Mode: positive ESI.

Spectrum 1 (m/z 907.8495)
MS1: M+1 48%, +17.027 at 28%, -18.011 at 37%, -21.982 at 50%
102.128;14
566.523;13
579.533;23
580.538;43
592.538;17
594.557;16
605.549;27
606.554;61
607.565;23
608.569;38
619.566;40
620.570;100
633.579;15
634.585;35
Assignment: Ion formula C57H112NO6+; adduct and structure open. What was isolated is the M+1 isotope of that ion. Retention time: 13.0 min. Collision energy 23.

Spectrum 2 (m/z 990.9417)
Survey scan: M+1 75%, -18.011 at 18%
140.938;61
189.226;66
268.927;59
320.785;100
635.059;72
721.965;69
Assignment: Tentative composition C63H124NO6+. A better scan would help confirm this. Some main peaks are unassigned, so the spectrum may be mixed. Retention time: 13.1 min. Collision energy 23.

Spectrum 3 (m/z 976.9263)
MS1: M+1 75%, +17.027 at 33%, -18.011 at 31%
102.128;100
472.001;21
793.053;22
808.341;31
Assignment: Tentative composition C62H122NO6+. Likely class: Glycerolipids. Estimated probability 0.82. Retention time: 13.1 min. Collision energy 23.

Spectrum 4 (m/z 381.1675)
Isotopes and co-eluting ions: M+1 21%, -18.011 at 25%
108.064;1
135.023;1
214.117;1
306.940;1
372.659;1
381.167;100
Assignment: Tentative composition C21H26NaO5+. Another ion of the same compound would help confirm this. Retention time: 13.1 min. Collision energy 23.

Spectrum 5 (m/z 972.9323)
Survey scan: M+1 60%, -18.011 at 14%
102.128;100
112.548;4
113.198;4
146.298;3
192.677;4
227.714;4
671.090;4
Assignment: Tentative composition C63H122NO5+. Another ion of the same compound would help confirm this. Estimated probability 0.56. Retention time: 13.1 min. Collision energy 23.
Peaks:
  102.128: C6H16N+

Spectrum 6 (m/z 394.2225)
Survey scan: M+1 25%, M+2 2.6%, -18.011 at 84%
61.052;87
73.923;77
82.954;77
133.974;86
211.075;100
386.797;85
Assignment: Tentative composition C21H32NO6+. Another ion of the same compound would help confirm this. Retention time: 13.1 min. Collision energy 23.

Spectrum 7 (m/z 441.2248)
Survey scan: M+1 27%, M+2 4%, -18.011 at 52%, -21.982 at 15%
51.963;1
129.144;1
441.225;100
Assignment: Tentative composition C24H34NaO6+. Another ion of the same compound would help confirm this. Retention time: 13.1 min. Collision energy 23.

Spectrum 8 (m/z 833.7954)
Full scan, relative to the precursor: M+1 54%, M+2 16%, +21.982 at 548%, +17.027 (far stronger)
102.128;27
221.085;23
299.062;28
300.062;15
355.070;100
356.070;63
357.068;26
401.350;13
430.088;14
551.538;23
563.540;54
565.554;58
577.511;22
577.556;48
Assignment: Tentative composition C54H105O5+. Retention time: 13.1 min. Collision energy 23.

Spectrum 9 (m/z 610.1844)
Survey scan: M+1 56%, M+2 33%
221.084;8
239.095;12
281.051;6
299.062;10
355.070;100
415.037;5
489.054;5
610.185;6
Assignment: Likely siloxane background ion. Estimated probability 0.95. Retention time: 13.1 min. Collision energy 23.

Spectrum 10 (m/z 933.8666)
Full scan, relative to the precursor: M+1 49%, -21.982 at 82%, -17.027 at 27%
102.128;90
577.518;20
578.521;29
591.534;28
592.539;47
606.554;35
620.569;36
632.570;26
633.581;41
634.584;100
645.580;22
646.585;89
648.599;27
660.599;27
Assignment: Ion formula C59H114NO6+; adduct and structure open. What was isolated is the M+1 isotope of that ion. Retention time: 13.1 min. Collision energy 23.

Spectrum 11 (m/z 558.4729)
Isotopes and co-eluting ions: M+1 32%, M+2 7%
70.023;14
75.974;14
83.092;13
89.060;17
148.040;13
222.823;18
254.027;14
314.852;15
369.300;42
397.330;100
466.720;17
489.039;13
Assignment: Tentative composition C32H64NO6+. Retention time: 13.1 min. Collision energy 23.
Peaks:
  369.300: C22H41O4+
  397.330: C24H45O4+

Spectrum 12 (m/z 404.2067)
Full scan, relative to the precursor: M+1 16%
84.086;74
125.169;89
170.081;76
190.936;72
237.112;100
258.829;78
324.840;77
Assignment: Tentative composition C22H30NO6+. Another ion of the same compound would help confirm this. Some main peaks are unassigned, so the spectrum may be mixed. Retention time: 13.1 min. Collision energy 23.

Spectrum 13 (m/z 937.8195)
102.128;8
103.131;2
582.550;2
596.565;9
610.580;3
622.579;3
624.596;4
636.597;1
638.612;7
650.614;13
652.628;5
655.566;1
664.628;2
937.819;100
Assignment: Ion formula C59H110NaO6+; adduct and structure open. Another ion of the same compound would help confirm this. The spectrum may be mixed. Retention time: 13.1 min. Collision energy 23.

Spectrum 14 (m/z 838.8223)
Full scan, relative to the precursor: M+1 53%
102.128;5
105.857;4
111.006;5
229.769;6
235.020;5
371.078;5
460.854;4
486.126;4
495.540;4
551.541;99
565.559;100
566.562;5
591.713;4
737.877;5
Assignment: Tentative composition C53H108NO5+. Retention time: 13.2 min. Collision energy 23.

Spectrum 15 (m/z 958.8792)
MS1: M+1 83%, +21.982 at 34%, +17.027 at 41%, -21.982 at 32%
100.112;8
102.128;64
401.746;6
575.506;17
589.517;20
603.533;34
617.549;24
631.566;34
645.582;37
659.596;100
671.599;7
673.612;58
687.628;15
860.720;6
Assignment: Tentative composition C61H116NO6+. Likely class: Glycerolipids. A better scan would help confirm this. Estimated probability 0.87. Retention time: 13.2 min. Collision energy 23.
Peaks:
  603.533: C39H71O4+
  617.549: C40H73O4+
  631.566: C41H75O4+
  645.582: C42H77O4+
  659.596: C43H79O4+
  671.599: C44H79O4+
  673.612: C44H81O4+
  687.628: C45H83O4+

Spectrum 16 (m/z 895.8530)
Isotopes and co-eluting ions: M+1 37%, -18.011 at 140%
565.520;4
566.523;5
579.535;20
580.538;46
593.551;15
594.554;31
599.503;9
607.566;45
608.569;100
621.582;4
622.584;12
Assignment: Ion formula C56H112NO6+; adduct and structure open. What was isolated is the M+1 isotope of that ion. Retention time: 13.2 min. Collision energy 23.

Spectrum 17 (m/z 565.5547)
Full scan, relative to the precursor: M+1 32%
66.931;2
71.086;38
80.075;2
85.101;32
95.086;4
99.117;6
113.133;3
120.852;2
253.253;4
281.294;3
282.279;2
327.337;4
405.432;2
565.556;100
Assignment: Ranked ion formulas (unconfirmed): C37H73O3+ (score 0.72, explains 56%). The first would be C37H72O3 as [M+H]+. If C37H73O3+: assigned ions: 253.253 C17H33O+, 113.133 C8H17+, 99.117 C7H15+, 95.086 C7H11+, 85.101 C6H13+, 71.086 C5H11+. Retention time: 13.2 min. Collision energy 23.

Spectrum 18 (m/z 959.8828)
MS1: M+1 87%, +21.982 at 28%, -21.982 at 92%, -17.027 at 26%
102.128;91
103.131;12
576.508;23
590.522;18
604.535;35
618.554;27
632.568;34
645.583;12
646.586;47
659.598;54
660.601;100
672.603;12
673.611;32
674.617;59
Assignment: Ion formula C61H116NO6+; adduct and structure open. What was isolated is the M+1 isotope of that ion. Retention time: 13.2 min. Collision energy 23.

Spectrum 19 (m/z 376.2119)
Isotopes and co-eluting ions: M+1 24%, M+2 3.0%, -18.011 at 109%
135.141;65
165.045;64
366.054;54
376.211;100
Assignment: Tentative composition C21H30NO5+. A better scan would help confirm this. Some main peaks are unassigned, so the spectrum may be mixed. Retention time: 13.2 min. Collision energy 23.

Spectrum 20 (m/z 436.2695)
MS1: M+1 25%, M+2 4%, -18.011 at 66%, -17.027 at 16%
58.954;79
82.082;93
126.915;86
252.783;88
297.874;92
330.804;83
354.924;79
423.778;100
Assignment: Tentative composition C24H38NO6+. A better scan would help confirm this. Some main peaks are unassigned, so the spectrum may be mixed. Retention time: 13.2 min. Collision energy 23.

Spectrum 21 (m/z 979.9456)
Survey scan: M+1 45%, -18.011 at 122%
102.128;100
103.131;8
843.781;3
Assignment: Tentative composition C62H124NO6+. What was isolated is the M+1 isotope of that ion. Estimated probability 0.83. Retention time: 13.2 min. Collision energy 23.

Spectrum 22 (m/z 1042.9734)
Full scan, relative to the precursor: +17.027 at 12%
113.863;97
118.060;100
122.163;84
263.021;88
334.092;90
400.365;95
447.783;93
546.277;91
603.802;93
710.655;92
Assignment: Tentative composition C67H128NO6+. A better scan would help confirm this. Some main peaks are unassigned, so the spectrum may be mixed. Retention time: 13.2 min. Collision energy 23.

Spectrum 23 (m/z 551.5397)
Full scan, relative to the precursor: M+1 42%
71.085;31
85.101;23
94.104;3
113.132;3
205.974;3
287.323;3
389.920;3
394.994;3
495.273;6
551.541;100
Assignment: Ranked ion formulas (unconfirmed): C36H71O3+ (score 0.85, explains 53%). The first would be C36H70O3 as [M+H]+. If C36H71O3+: fragments: 113.132 C8H17+, 85.101 C6H13+, 71.085 C5H11+. Retention time: 13.2 min. Collision energy 23.

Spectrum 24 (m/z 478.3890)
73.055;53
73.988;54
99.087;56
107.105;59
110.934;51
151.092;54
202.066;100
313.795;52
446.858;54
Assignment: Tentative composition C29H52NO4+. Some main peaks are unassigned, so the spectrum may be mixed. The spectrum may be mixed. Retention time: 13.2 min. Collision energy 23.

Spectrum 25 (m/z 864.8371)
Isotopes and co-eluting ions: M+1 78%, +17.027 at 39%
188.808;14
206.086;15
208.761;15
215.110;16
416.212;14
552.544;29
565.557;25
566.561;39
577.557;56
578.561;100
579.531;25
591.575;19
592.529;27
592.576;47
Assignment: Tentative composition C55H110NO5+. Retention time: 13.2 min. Collision energy 23.

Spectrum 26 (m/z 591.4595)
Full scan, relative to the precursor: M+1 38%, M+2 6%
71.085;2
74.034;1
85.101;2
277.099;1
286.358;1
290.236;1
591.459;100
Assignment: Tentative composition C34H64NaO6+. Retention time: 13.2 min. Collision energy 23.
Peaks:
  71.085: C5H11+
  85.101: C6H13+
  591.459: precursor

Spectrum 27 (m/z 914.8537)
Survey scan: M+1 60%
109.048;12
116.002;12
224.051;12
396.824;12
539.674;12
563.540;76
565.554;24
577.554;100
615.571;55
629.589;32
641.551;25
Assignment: Tentative composition C59H112NO5+. Retention time: 13.2 min. Collision energy 23.
Peaks:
  563.540: C37H71O3+
  565.554: C37H73O3+
  577.554: C38H73O3+
  615.571: C41H75O3+

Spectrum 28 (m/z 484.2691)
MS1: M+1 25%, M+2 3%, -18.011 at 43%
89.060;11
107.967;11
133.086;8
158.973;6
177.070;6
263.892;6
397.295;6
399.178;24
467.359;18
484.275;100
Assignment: No annotation. Retention time: 13.3 min. Collision energy 23.

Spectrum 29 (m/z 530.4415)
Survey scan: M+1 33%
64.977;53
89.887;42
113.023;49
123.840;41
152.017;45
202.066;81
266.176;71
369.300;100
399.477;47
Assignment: Tentative composition C30H60NO6+. Retention time: 13.3 min. Collision energy 23.

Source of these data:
Sample origin: Homo sapiens
Acquired on: Thermo Orbitrap Exploris 240
Time: 72 hours post infection
Treatment: HCMV infection (TB40/E-GFP)
Strain: HFF-hTERT fibroblasts
Material: cultured fibroblast cells
Sample: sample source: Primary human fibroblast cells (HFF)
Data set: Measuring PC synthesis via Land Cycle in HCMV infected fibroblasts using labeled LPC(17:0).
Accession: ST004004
